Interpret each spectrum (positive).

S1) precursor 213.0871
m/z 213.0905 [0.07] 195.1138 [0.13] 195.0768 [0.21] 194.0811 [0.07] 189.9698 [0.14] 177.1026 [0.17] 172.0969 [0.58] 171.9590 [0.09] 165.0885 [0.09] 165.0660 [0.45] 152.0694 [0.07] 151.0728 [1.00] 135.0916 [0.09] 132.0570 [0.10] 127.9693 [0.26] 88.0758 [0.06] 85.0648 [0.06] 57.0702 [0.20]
Composition C9H13N2O4+; not identified further. This scan alone may not settle the call. Retention time: 37 s.

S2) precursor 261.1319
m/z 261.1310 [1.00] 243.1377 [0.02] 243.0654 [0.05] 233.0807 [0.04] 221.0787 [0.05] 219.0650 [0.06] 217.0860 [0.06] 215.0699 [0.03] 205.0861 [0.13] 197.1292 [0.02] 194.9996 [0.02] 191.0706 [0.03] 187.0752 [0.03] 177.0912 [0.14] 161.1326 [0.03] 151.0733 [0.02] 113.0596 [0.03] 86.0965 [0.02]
Fragments with one fitting formula: 161.1326 C12H17+, 113.0596 C6H9O2+, 86.0965 C5H12N+. Retention time: 44 s.

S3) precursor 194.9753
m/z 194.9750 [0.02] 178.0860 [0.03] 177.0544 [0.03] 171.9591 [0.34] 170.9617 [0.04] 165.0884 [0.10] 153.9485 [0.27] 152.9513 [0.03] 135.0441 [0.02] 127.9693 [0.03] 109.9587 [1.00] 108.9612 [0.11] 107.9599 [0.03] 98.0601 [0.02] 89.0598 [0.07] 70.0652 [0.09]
Likely inorganic or metal-containing ion. Confidence 0.80. Retention time: 41 s.

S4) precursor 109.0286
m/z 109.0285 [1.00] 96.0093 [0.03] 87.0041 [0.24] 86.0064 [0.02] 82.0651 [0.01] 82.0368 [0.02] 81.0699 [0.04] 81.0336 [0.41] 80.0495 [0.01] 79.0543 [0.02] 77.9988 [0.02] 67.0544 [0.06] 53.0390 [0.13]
Tentatively 5-Hydroxymethyl-2-furancarboxaldehyde, O=Cc1ccc(CO)o1 or a related isomer (C6H6O3, [M+H-H2O]+). Confidence 0.55. Retention time: 40 s.
Fragment ions: 53.0390 = C4H5+ (loss of C2O2) | 81.0336 = C5H5O+ (loss of CO) | 109.0285 = C6H5O2+ (precursor)
Chance of each structure: 0.27 5-Hydroxymethyl-2-furancarboxaldehyde, O=Cc1ccc(CO)o1 as [M+H-H2O]+ | 0.04 1,4-benzoquinone, O=C1C=CC(=O)C=C1 as [M+H]+ | 0.69 other

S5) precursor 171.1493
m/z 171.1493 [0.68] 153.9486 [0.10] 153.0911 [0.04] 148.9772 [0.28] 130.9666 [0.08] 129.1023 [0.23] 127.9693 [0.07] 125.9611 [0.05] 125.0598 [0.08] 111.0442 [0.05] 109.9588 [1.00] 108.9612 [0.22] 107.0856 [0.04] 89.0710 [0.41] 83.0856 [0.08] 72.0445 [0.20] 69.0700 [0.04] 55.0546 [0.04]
Composition C9H19N2O+; not identified further. This scan alone may not settle the call. Retention time: 35 s.

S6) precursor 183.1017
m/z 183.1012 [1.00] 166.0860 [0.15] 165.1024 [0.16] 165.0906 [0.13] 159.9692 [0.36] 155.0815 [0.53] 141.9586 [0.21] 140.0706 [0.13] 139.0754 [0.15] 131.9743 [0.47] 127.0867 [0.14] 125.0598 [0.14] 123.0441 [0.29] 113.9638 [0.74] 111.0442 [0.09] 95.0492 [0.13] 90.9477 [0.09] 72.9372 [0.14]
Ion C10H15O3+, likely [M+H]+ of C10H14O3; structure open. Some main peaks are unassigned, so the spectrum may be mixed. Retention time: 46 s.

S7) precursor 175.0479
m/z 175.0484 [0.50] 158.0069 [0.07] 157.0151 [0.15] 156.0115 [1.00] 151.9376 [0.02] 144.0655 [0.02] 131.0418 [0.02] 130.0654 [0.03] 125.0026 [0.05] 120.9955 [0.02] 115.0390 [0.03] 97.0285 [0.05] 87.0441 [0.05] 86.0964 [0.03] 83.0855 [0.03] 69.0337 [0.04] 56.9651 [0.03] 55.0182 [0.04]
Composition C7H8N2NaO2+; not identified further. This ion alone may not settle the call. Retention time: 39 s.

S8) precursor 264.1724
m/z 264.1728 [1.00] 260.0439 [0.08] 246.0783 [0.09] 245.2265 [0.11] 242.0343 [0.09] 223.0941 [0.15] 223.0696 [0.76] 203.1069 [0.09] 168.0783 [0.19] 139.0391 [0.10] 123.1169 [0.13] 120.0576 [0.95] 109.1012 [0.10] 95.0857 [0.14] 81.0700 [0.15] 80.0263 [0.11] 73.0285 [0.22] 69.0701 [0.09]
Fragments with one fitting formula: 123.1169 C9H15+, 109.1012 C8H13+, 95.0857 C7H11+, 81.0700 C6H9+, 73.0285 C3H5O2+, 69.0701 C5H9+. Retention time: 41 s.

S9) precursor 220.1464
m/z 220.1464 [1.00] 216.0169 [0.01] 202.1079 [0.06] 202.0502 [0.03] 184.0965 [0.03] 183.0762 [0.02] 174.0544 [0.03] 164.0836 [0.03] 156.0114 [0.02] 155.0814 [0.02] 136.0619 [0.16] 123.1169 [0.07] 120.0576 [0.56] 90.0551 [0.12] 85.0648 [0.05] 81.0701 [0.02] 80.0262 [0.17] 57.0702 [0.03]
Ion C11H23ClNO+, likely [M+H]+ of C11H22ClNO; structure open. Confidence 0.76. Retention time: 39 s.
Fragment ions: 57.0702 = C4H9+ | 80.0262 = C2H7ClN+ | 85.0648 = C5H9O+ | 120.0576 = C5H11ClN+ | 123.1169 = C9H15+ (loss of C2H8ClNO) | 164.0836 = C7H15ClNO+ (loss of C4H8) | 220.1464 = C11H23ClNO+ (precursor)
Chance of each structure for C11H22ClNO [M+H]+: 0.18 CC1(C)CC(O)CC(C)(C)N1CCCl (in silico) | 0.82 other

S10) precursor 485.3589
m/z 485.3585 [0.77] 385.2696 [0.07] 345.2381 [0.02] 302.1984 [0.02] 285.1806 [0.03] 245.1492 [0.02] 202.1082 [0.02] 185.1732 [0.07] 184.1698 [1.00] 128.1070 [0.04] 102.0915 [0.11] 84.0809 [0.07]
Best ion formula, uncertain: C26H49N2O6+. Confidence 0.50. Retention time: 41 s.
Fragment ions: 84.0809 = C5H10N+ | 102.0915 = C5H12NO+ | 184.1698 = C11H22NO+ | 385.2696 = C20H37N2O5+ | 485.3585 = C26H49N2O6+ (precursor)
Chance of each structure for C26H48N2O6 [M+H]+: 0.16 CC1(C)CC(O)CC(C)(C)N1CCOC(=O)CCC(=O)OCCN1C(C)(C)CC(O)CC1(C)C (in silico) | 0.84 other

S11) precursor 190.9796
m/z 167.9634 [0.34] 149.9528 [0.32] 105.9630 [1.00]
Likely inorganic or metal-containing ion. Confidence 0.80. Retention time: 39 s.

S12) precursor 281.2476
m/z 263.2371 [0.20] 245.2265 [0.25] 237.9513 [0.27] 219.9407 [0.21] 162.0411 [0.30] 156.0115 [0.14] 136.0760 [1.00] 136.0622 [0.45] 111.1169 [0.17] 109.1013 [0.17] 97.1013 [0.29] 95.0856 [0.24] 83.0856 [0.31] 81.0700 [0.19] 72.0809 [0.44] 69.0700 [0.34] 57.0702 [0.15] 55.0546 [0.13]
Composition C18H33O2+; not identified further. Retention time: 39 s.

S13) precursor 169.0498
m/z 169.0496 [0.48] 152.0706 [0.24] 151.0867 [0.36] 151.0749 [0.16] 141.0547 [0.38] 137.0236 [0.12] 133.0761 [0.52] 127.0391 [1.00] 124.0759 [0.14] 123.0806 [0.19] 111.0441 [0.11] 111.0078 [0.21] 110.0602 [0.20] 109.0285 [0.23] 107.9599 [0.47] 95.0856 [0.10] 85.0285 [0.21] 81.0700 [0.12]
Ion C8H9O4+, likely [M+H]+ of C8H8O4; structure open. Retention time: 44 s.

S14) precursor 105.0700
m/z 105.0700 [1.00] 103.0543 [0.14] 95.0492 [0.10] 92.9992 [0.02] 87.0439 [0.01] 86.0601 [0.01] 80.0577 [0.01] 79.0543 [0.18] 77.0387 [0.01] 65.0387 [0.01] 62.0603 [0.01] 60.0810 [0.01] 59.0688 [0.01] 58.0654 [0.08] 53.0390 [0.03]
Composition C8H9+; not identified further. Retention time: 40 s.

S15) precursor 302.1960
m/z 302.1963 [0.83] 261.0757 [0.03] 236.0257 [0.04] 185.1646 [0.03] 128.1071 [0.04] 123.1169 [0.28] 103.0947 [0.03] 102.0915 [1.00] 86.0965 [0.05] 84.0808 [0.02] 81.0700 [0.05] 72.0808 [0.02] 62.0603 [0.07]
Tentatively CC1(C)CC(OC(=O)CCC(=O)O)CC(C)(C)N1CCO (C15H27NO5, [M+H]+). Confidence 0.64. Retention time: 45 s.
Fragment ions: 62.0603 = C2H8NO+ | 81.0700 = C6H9+ | 86.0965 = C5H12N+ | 102.0915 = C5H12NO+ | 123.1169 = C9H15+ | 128.1071 = C7H14NO+ | 302.1963 = C15H28NO5+ (precursor)
Chance of each structure for C15H27NO5 [M+H]+: 0.64 CC1(C)CC(OC(=O)CCC(=O)O)CC(C)(C)N1CCO | 0.05 CC1(C)CC(O)CC(C)(C)N1CCOC(=O)CCC(=O)O | 0.04 CCON1C(C)(C)CC(OC(=O)CCC(=O)O)CC1(C)C | 0.03 CC(O)N1C(C)(C)CC(OC(=O)CCC(=O)O)CC1(C)C | 0.24 other

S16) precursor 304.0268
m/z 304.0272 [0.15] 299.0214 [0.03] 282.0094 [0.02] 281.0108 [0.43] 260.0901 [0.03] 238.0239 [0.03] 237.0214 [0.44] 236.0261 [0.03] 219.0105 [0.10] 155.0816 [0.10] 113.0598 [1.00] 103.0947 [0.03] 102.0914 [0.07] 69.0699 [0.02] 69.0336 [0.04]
Fragments with one fitting formula: 102.0914 C5H12NO+. Retention time: 43 s.

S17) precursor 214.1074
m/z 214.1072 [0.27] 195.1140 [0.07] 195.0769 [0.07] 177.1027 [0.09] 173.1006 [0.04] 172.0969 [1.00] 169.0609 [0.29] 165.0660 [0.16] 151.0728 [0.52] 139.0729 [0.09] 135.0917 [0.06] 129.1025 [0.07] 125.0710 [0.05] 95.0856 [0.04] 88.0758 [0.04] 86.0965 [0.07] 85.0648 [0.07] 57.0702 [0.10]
Ion C10H16NO4+, likely [M+H]+ of C10H15NO4; structure open. Confidence 0.85. Retention time: 38 s.
Fragment ions: 57.0702 = C4H9+ | 85.0648 = C5H9O+ | 86.0965 = C5H12N+ | 88.0758 = C4H10NO+ | 95.0856 = C7H11+ | 172.0969 = C8H14NO3+ (loss of C2H2O) | 214.1072 = C10H16NO4+ (precursor)

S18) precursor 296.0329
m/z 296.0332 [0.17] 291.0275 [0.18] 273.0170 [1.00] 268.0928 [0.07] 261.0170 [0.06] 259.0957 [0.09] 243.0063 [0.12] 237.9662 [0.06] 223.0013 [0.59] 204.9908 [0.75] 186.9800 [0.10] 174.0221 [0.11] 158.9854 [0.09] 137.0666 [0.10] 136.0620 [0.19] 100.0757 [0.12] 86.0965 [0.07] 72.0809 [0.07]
Fragments with one fitting formula: 86.0965 C5H12N+, 72.0809 C4H10N+. Retention time: 40 s.

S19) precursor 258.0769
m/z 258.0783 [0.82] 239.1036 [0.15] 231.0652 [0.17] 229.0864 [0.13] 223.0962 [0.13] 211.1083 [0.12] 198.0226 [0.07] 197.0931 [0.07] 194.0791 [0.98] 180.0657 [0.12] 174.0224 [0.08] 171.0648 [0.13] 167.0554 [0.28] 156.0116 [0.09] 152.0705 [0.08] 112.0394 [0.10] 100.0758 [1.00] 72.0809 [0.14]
Best ion formula, uncertain: C9H17NNaO4S+. Confidence 0.62. Retention time: 42 s.
Fragment ions: 72.0809 = C4H10N+ | 100.0758 = C5H10NO+ | 112.0394 = C5H6NO2+ | 152.0705 = C8H10NO2+ | 156.0116 = C6H6NO2S+ | 171.0648 = C8H11O4+ (loss of CH6NNaS) | 174.0224 = C6H8NO3S+ (loss of C3H9NaO) | 194.0791 = C8H13NNaO3+ (loss of CH4OS) | 258.0783 = C9H17NNaO4S+ (precursor)

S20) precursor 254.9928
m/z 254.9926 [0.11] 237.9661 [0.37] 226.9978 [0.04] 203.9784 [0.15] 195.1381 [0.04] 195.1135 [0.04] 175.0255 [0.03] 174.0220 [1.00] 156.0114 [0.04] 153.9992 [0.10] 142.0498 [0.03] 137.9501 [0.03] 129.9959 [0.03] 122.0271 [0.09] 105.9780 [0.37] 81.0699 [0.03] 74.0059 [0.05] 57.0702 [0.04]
Ion C6H11N2O3S3+, likely [M+H]+ of C6H10N2O3S3; structure open. Confidence 0.74. Retention time: 39 s.
Fragment ions: 57.0702 = C4H9+ | 74.0059 = C2H4NS+ | 105.9780 = C2H4NS2+ | 122.0271 = C3H8NO2S+ | 153.9992 = C3H8NO2S2+ | 174.0220 = C6H8NO3S+ (loss of H3NS2) | 203.9784 = C6H6NO3S2+ (loss of H5NS) | 237.9661 = C6H8NO3S3+ (loss of NH3) | 254.9926 = C6H11N2O3S3+ (precursor)
Chance of each structure for C6H10N2O3S3 [M+H]+: 0.11 NC1CSSSCC(C(=O)O)NC1=O (in silico) | 0.89 other

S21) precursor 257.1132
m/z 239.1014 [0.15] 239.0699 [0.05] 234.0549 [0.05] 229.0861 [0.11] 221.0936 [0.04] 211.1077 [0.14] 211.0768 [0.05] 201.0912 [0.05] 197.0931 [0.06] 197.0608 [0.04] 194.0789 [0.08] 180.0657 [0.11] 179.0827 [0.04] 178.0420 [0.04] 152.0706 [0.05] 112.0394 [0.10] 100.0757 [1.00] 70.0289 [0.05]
Ion C11H17N2O5+, likely [M+H]+ of C11H16N2O5; structure open. Confidence 0.73. Retention time: 45 s.
Fragment ions: 70.0289 = C3H4NO+ | 100.0757 = C5H10NO+ | 112.0394 = C5H6NO2+ | 152.0706 = C8H10NO2+ | 180.0657 = C9H10NO3+ (loss of C2H7NO2) | 197.0931 = C9H13N2O3+ (loss of C2H4O2) | 211.1077 = C10H15N2O3+ (loss of CH2O2)
Chance of each structure for C11H16N2O5 [M+H]+: 0.10 CC(=O)NC(CC(=O)O)C(=O)N1CCCC1C=O (in silico) | 0.90 other

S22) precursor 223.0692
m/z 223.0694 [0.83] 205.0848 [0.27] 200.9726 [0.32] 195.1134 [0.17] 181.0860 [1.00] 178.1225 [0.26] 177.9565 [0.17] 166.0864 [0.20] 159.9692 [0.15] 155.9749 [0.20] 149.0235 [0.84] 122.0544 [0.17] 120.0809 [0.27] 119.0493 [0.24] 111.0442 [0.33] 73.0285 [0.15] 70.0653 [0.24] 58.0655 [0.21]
Composition C8H12N2NaO4+; not identified further. This ion alone may not settle the call. Retention time: 46 s.

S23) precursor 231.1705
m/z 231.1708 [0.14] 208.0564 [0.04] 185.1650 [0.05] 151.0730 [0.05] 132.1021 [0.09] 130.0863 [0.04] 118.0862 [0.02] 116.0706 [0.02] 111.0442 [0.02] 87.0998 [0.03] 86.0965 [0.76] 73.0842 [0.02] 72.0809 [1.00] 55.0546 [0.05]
Ion C11H23N2O3+, likely [M+H]+ of C11H22N2O3; structure open. Class: Carboxylic acids and derivatives. Confidence 0.99. Retention time: 47 s.
Fragment ions: 55.0546 = C4H7+ | 72.0809 = C4H10N+ | 86.0965 = C5H12N+ | 132.1021 = C6H14NO2+ (loss of C5H9NO) | 185.1650 = C10H21N2O+ (loss of CH2O2) | 231.1708 = C11H23N2O3+ (precursor)
Chance of each structure for C11H22N2O3 [M+H]+: 0.14 Valylleucine, CC(C)CC(NC(=O)C(N)C(C)C)C(=O)O | 0.06 ValylIsoleucine, CCC(C)C(NC(=O)C(N)C(C)C)C(=O)O | 0.80 other

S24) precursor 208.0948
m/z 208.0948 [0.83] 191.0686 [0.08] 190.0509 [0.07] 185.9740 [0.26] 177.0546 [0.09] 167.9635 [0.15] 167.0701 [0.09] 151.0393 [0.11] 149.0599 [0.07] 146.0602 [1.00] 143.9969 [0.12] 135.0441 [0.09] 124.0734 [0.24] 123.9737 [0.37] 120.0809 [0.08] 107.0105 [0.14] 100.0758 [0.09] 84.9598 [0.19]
Best ion formula, uncertain: C9H15NNaO3+. This ion alone may not settle the call. Retention time: 44 s.

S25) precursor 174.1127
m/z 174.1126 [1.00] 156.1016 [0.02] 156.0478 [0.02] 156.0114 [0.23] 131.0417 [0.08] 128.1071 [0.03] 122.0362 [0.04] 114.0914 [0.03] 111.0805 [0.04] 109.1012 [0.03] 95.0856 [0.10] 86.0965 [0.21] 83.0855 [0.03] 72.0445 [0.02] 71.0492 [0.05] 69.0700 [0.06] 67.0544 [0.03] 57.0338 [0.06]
Ion C8H16NO3+, likely [M+H]+ of C8H15NO3; structure open. Confidence 0.77. Retention time: 47 s.
Fragment ions: 57.0338 = C3H5O+ | 67.0544 = C5H7+ | 69.0700 = C5H9+ | 71.0492 = C4H7O+ | 72.0445 = C3H6NO+ | 83.0855 = C6H11+ (loss of C2H5NO3) | 86.0965 = C5H12N+ (loss of C3H4O3) | 95.0856 = C7H11+ (loss of CH5NO3) | 111.0805 = C7H11O+ (loss of CH5NO2) | 114.0914 = C6H12NO+ (loss of C2H4O2) | 128.1071 = C7H14NO+ (loss of CH2O2) | 156.1016 = C8H14NO2+ (loss of H2O) | 174.1126 = C8H16NO3+ (precursor)

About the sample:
Organism or sample type: Alternaria
Mass spectrometer: Q Exactive
Extract: ethyl acetate
Method: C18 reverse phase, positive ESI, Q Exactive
Material: fungal culture extract
Time: 3 weeks
Dataset: Chemical and Genetic Fungal Diversity
